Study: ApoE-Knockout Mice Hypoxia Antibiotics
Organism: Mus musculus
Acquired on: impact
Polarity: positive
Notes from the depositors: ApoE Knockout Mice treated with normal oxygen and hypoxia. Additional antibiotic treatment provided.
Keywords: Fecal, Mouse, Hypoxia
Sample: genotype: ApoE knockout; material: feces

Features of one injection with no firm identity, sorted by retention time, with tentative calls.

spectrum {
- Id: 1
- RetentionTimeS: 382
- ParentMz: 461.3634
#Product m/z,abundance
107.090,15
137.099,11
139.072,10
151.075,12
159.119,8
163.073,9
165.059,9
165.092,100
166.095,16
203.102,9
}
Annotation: Likely formula C29H48O4 ([M+H]+, ion C29H49O4+). Class: Prenol lipids. (p = 0.73).
Possible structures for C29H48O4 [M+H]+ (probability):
13'-carboxy-alpha-tocopherol, Cc1c(C)c2c(c(C)c1O)CCC(C)(CCCC(C)CCCC(C)CCCC(C)C(=O)O)O2 0.40
something else 0.60
Assigned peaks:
151.075: C9H11O2+
165.092: C10H13O2+

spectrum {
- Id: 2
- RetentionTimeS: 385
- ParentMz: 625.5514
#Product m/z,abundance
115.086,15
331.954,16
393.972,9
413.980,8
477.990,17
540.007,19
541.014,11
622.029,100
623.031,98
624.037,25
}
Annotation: Composition C37H73N2O5+; not identified further. Some main peaks are unassigned, so the spectrum may be mixed.

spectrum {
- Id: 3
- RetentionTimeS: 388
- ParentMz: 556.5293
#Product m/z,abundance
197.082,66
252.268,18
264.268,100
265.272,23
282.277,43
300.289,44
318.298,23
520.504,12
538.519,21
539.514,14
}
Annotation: Probably Cer 34:0;O3, C34H69NO4, as [M+H]+.

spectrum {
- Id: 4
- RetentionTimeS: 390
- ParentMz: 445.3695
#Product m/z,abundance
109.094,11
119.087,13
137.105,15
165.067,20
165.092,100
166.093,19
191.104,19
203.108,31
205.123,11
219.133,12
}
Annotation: Likely formula C29H48O3 ([M+H]+, ion C29H49O3+). A better scan would help confirm this. (p = 0.71).
Assigned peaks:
119.087: C9H11+
165.092: C10H13O2+
203.108: C13H15O2+
205.123: C13H17O2+

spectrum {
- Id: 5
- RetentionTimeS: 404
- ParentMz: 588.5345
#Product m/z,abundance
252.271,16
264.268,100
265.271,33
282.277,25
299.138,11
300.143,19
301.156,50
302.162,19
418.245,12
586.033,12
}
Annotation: Probably Cer 38:4;O2, C38H69NO3, as [M+H]+.

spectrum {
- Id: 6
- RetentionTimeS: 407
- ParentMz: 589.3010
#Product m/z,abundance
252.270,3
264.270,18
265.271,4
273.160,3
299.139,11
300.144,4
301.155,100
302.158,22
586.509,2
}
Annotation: Ion formula probably C33H41N4O6+. (p = 0.78).
Assigned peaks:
299.139: C17H19N2O3+
301.155: C17H21N2O3+

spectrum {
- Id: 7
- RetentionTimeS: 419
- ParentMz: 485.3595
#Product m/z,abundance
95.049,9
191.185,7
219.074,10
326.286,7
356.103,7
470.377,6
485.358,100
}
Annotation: Composition C29H50NaO4+; not identified further. Another ion of the same compound would help confirm this.

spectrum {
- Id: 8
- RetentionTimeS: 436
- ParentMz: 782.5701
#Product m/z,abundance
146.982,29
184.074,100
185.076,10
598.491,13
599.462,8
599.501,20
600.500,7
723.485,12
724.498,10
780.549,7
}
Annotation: Likely formula C44H80NO8P ([M+H]+, ion C44H81NO8P+). Class: Glycerophospholipids. (p = 0.89).
Assigned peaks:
184.074: C5H15NO4P+
599.462: C31H68O8P+ loss of C13H13N
599.501: C39H67O4+ loss of C5H14NO4P
600.500: C38H66NO4+ loss of C6H15O4P
